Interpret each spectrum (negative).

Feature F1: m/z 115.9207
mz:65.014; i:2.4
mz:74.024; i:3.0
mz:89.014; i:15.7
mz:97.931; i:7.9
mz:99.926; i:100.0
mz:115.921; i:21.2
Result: Likely inorganic or metal-containing ion. Confidence 0.80. Observed at 12.4 min. CE 40.

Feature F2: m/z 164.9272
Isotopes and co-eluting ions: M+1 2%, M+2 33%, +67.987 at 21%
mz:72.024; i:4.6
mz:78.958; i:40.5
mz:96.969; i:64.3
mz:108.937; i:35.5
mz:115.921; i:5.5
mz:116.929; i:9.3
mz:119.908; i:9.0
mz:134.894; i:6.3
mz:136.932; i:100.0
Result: Likely inorganic or metal-containing ion. Confidence 0.80. Observed at 12.4 min. CE 40.

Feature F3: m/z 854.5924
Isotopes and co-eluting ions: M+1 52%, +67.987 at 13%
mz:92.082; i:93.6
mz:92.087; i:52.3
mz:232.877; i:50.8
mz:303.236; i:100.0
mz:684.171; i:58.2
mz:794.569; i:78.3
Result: Tentative composition C47H85NO10P-. Much of the strong signal is not assigned to this ion. Observed at 12.2 min. CE 40.

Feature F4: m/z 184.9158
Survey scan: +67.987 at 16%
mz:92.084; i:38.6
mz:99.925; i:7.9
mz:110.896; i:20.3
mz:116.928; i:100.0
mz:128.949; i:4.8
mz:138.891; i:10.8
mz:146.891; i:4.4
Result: Likely inorganic or metal-containing ion. Confidence 0.80. Observed at 12.3 min. CE 40.

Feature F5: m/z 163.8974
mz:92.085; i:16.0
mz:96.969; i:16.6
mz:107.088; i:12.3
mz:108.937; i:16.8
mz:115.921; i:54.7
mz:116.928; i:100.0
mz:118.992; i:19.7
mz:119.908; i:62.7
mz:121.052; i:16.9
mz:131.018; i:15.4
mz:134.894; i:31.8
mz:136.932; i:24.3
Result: Likely inorganic or metal-containing ion. Confidence 0.80. Observed at 12.3 min. CE 40.

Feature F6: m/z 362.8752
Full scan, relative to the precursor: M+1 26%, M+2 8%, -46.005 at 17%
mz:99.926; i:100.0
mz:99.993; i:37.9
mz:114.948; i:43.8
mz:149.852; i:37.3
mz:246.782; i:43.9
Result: Likely inorganic or metal-containing ion. Confidence 0.65. Observed at 12.4 min. CE 40.

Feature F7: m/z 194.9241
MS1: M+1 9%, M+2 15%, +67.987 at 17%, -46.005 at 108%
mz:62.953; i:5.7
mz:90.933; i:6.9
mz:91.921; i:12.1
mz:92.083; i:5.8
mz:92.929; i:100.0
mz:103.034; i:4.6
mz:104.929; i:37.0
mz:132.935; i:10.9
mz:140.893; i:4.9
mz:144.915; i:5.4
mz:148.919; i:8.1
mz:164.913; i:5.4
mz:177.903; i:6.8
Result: Likely inorganic or metal-containing ion. Confidence 0.80. Observed at 12.2 min. CE 40.

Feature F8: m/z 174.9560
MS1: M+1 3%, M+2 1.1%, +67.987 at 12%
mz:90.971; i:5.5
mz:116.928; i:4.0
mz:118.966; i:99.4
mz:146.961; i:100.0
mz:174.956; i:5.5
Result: Reads as calcium adduct ion (CaC3H3O6-). Confidence 0.89. Observed at 12.3 min. CE 40.

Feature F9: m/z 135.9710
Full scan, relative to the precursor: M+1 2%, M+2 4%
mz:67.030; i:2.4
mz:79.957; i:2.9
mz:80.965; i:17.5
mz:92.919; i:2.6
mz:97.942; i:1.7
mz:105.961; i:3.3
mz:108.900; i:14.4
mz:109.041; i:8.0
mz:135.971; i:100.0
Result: C2H2NO4S-; most likely C2H3NO4S as [M-H]-. No structure assigned. Observed at 12.3 min. CE 40.

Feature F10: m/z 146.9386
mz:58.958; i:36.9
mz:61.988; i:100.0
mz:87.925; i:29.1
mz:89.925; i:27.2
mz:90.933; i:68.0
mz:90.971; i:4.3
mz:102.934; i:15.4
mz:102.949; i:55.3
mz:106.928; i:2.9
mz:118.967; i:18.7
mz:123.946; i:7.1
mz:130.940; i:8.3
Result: Likely inorganic or metal-containing ion. Confidence 0.80. The spectrum may be mixed. Observed at 12.2 min. CE 40.

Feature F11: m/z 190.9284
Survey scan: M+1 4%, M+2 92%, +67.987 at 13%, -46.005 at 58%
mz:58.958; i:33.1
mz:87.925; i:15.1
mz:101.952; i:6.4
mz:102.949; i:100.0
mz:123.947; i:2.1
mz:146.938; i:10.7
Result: Likely inorganic or metal-containing ion. Confidence 0.80. Observed at 12.3 min. CE 40.

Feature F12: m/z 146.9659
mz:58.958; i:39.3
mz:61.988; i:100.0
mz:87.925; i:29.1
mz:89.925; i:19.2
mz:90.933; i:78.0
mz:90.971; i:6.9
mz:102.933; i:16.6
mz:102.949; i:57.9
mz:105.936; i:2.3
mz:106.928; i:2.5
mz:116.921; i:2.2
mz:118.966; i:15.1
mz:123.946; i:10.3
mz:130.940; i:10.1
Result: Likely inorganic or metal-containing ion. Confidence 0.80. The spectrum may be mixed. Observed at 12.3 min. CE 40.

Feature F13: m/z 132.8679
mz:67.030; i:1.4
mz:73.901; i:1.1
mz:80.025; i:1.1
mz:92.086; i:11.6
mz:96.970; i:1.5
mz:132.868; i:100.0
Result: Formula: undetermined. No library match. Observed at 12.2 min. CE 40.

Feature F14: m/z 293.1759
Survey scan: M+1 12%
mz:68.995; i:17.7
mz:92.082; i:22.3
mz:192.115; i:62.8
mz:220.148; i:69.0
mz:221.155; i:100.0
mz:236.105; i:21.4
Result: Tentatively CC(C)(C)C1=CC(O)(CCC(=O)O)C=C(C(C)(C)C)C1=O (C17H26O4, [M-H]-). Confidence 0.62. Observed at 12.3 min. CE 40.
Peak formulas, by exact mass: 192.115 = C12H16O2-• | 220.148 = C14H20O2-• | 221.155 = C14H21O2- (C3H4O2 lost) | 236.105 = C13H16O4-•
Chance of each structure for C17H26O4 [M-H]-: CC(C)(C)C1=CC(O)(CCC(=O)O)C=C(C(C)(C)C)C1=O, p=0.62 | 2-(3,5-ditert-butyl-4-hydroxyphenoxy)propanoic acid, CC(Oc1cc(C(C)(C)C)c(O)c(C(C)(C)C)c1)C(=O)O, p=0.08 | 3-(3,5-ditert-butyl-4-hydroxyphenoxy)propanoic acid, CC(C)(C)c1cc(OCCC(=O)O)cc(C(C)(C)C)c1O, p=0.03 | something else, p=0.27

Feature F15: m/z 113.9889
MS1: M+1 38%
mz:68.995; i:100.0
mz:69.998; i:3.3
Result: Likely Trifluoroacetic acid, O=C(O)C(F)(F)F (C2HF3O2, [M-H]-). The selected precursor is its M+1 isotope peak. Confidence 0.77. Observed at 12.3 min. CE 40.

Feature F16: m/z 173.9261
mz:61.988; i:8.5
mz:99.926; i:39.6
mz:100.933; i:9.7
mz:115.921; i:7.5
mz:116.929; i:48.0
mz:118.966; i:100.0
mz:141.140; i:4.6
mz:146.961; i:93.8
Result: Likely inorganic or metal-containing ion. Confidence 0.80. Observed at 12.2 min. CE 40.

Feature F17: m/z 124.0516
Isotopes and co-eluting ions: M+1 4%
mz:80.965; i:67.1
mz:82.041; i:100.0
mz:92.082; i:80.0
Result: C5H6N3O-; most likely C5H7N3O as [M-H]-. No structure assigned. Observed at 12.3 min. CE 40.

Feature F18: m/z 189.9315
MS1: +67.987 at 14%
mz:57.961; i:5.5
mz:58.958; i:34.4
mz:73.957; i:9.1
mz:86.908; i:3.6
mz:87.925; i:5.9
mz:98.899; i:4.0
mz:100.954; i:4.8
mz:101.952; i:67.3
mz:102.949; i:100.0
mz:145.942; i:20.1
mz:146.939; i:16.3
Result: Likely inorganic or metal-containing ion. Confidence 0.80. Observed at 12.2 min. CE 40.

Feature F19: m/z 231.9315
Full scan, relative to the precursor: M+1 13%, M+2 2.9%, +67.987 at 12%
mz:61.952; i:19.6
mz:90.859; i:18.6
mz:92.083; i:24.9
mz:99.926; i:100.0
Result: Likely inorganic or metal-containing ion. Confidence 0.65. Observed at 12.2 min. CE 40.

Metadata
Sample origin: Canis lupus familiaris
Acquired on: Thermo Q Exactive Orbitrap
Study design: Serum metabolomes of diabetic dogs were compared with breed-matched healthy control dogs to test whether they resemble human type 1 diabetes. Untargeted LC-MS was run in positive and negative ion modes.
Run details: material: serum; chromatography: Reversed phase; ACE Excel 2 C18-PFP (100 x 2.1mm, 2um)
Dataset: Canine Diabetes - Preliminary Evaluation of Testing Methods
